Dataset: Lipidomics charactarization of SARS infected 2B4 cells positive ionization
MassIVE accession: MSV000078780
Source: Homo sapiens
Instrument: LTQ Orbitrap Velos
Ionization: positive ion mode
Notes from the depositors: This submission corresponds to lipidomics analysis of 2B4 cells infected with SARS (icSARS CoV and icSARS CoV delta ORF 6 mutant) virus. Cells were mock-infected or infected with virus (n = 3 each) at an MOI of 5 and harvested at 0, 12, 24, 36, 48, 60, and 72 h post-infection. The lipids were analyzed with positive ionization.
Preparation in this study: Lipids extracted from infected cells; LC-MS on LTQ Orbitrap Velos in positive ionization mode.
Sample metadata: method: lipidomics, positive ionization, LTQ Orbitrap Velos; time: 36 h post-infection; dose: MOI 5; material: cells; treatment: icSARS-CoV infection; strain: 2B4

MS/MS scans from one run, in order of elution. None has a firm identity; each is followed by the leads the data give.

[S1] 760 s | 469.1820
short (below 5%) | 167.0327 199.0740 [C13H11O2+] 253.1053
medium (5-25%) | 235.0949 [C13H15O4+] 469.1827 [C26H29O8+ (precursor)]
tall (above 25% of base peak) | 149.0223 [C8H5O3+] 217.0843 [C13H13O3+] 383.1099 [C21H19O7+ (loss of C5H10O)]
Annotation: Tentative composition C26H29O8+.

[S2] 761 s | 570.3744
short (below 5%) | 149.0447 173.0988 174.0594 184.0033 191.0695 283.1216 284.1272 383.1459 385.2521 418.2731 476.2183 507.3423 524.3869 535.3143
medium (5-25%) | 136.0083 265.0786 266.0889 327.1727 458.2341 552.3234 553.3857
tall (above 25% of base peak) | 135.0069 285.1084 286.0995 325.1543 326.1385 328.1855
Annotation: Tentative composition C34H52NO6+. Another ion of the same compound would help confirm this.

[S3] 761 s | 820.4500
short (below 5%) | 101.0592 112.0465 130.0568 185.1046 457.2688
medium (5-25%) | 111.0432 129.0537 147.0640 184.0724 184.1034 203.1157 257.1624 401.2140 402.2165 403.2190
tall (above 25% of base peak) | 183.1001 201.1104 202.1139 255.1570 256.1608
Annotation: Fragments with one fitting formula: 147.0640 C6H11O4+, 129.0537 C6H9O3+, 111.0432 C6H7O2+.

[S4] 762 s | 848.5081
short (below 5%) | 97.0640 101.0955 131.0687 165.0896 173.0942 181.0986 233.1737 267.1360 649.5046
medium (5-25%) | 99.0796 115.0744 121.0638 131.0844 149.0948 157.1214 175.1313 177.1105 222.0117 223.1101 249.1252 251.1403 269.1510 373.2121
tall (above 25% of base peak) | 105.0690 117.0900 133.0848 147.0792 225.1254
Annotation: Fragments with one fitting formula: 157.1214 C9H17O2+, 149.0948 C10H13O+, 133.0848 C6H13O3+, 131.0844 C10H11+, 121.0638 C8H9O+, 117.0900 C6H13O2+, 115.0744 C6H11O2+, 105.0690 C8H9+, 99.0796 C6H11O+.

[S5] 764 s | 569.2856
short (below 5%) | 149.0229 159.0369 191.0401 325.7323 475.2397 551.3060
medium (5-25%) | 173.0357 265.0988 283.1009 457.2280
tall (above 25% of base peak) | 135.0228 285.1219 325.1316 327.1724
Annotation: Tentative composition C36H41O6+. This scan alone may not settle the call. Much of the strong signal is not assigned to this ion.

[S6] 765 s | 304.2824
short (below 5%) | 106.0856 191.0688 247.1309 286.2721 [C17H36NO2+ (loss of H2O)]
medium (5-25%) | 118.0854 [C5H12NO2+] 256.2615 [C16H34NO+ (loss of CH4O2)]
tall (above 25% of base peak) | 122.0803 [C4H12NO3+] 304.2822 [C17H38NO3+ (precursor)]
Annotation: [M+H]+ of C17H37NO3; a weak lead is N,N-bis(2-hydroxyethyl)tridecan-1-amine oxide, CCCCCCCCCCCCC[N+]([O-])(CCO)CCO or something close to it. Likely class: Organonitrogen compounds.
Structure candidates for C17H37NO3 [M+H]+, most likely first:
  0.38 N,N-bis(2-hydroxyethyl)tridecan-1-amine oxide, CCCCCCCCCCCCC[N+]([O-])(CCO)CCO
  0.62 none of these

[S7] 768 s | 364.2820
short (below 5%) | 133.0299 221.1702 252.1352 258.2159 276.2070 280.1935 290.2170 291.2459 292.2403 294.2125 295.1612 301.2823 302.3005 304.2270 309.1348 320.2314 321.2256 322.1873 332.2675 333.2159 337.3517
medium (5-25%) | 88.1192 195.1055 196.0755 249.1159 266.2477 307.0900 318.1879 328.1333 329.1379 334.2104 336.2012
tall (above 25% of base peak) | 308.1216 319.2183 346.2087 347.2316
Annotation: Tentative composition C22H38NO3+. This scan alone may not settle the call. Much of the strong signal is not assigned to this ion.

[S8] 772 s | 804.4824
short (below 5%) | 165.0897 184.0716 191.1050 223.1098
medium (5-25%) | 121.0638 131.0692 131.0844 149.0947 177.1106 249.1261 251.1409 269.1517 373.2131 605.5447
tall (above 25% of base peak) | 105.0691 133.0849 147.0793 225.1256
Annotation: Fragments with one fitting formula: 149.0947 C10H13O+, 133.0849 C6H13O3+, 131.0844 C10H11+, 131.0692 C6H11O3+, 121.0638 C8H9O+, 105.0691 C8H9+.

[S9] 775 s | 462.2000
short (below 5%) | 97.0272 136.0815 150.0660 151.0756 152.0789 221.1478 249.1428 266.1086 402.9615 416.3149 444.0227 462.1976 [C26H28N3O5+ (precursor)]
medium (5-25%) | 121.0909 134.0669 135.0709 135.0793 [C9H11O+] 347.2523 348.2549 415.3157
tall (above 25% of base peak) | 119.0846 [C9H11+] 120.0877 133.0637 [C9H9O+] 391.2779 392.2813
Annotation: Tentative composition C26H28N3O5+. This scan alone may not settle the call.

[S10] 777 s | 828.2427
short (below 5%) | 167.0326 427.1360 [C23H23O8+] 453.1514 533.1039
medium (5-25%) | 199.0737 [C13H11O2+] 217.0843 [C13H13O3+] 235.0947 [C13H15O4+] 261.1100 [C15H17O4+] 341.0630 [C18H13O7+] 359.0733 [C18H15O8+] 577.1292 [C30H25O12+] 725.1439 [C38H29O15+] 811.2166 [C43H39O16+ (loss of NH3)]
tall (above 25% of base peak) | 149.0222 [C8H5O3+] 193.0481 [C10H9O4+] 385.0890 [C20H17O8+]
Annotation: C43H42NO16+; most likely C43H38O16 as [M+NH4]+. No structure assigned.

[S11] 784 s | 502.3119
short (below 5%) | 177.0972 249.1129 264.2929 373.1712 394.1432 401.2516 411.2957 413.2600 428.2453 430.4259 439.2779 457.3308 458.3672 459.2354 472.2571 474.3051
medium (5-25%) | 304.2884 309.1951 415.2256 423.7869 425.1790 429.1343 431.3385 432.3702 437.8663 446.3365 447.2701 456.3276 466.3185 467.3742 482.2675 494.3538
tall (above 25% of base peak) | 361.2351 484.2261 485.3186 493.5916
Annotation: Tentative composition C29H44NO6+. This scan alone may not settle the call. Much of the strong signal is not assigned to this ion.

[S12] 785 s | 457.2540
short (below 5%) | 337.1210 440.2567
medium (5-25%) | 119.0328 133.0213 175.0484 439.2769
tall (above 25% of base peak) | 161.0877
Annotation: Tentative composition C27H37O6+. This scan alone may not settle the call. Much of the strong signal is not assigned to this ion.

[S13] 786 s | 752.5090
short (below 5%) | 117.0899 135.0798 163.1102 [C11H15O+] 167.1053 193.1213 [C12H17O2+] 211.1312 221.1381 247.2034 [C17H27O+] 303.2296 321.2393 361.2719
medium (5-25%) | 103.0382 [C4H7O3+] 121.0638 [C8H9O+] 131.0694 [C6H11O3+] 147.0791 [C10H11O+] 149.0948 [C10H13O+] 165.0896 [C10H13O2+] 175.0946 [C8H15O4+] 177.1105 [C8H17O4+] 191.1050 [C12H15O2+] 209.1153 [C12H17O3+] 259.2032 [C18H27O+] 275.2330
tall (above 25% of base peak) | 133.0848 [C6H13O3+] 233.1879 [C16H25O+] 277.2140 [C18H29O2+]
Annotation: [M+NH4]+ of C38H70O13; a weak lead is CC(C)(C)CC(C)(C)c1ccc(OCCOCCOCCOCCOCCOCCOCCOCCOCCOCCOCCOCCO)cc1 or something close to it.
Structure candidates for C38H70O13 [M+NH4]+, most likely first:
  0.42 CC(C)(C)CC(C)(C)c1ccc(OCCOCCOCCOCCOCCOCCOCCOCCOCCOCCOCCOCCO)cc1
  0.17 CCCCCCCCc1ccc(OCCOCCOCCOCCOCCOCCOCCOCCOCCOCCOCCOCCO)cc1
  0.41 none of these

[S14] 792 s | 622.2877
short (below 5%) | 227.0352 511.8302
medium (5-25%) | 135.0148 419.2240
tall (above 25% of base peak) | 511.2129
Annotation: Ion formula C36H45ClNO6+; adduct and structure open. This scan alone may not settle the call.

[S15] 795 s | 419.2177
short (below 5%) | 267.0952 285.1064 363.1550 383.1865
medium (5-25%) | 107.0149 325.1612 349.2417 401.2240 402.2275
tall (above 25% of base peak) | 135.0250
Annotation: Formula candidates: C19H35N2O6S+, score 0.25.

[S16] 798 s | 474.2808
short (below 5%) | 127.0712 177.1095 214.1412 219.1704 233.1491 303.2259 304.0915 359.2009 374.1196 397.7477 418.2173 466.9594
medium (5-25%) | 99.0796 [C6H11O+] 121.0639 [C8H9O+] 133.0637 [C9H9O+] 133.0848 139.0713 161.0947 [C11H13O+] 165.0895 [C10H13O2+] 173.0947 [C12H13O+] 191.1050 [C12H15O2+] 215.1246 263.1980 [C17H27O2+] 304.2815
tall (above 25% of base peak) | 119.0845 [C9H11+] 135.0791 [C9H11O+] 209.1154 [C12H17O3+]
Annotation: C27H40NO6+; most likely C27H36O6 as [M+NH4]+. No structure assigned. Likely class: Benzene and substituted derivatives.
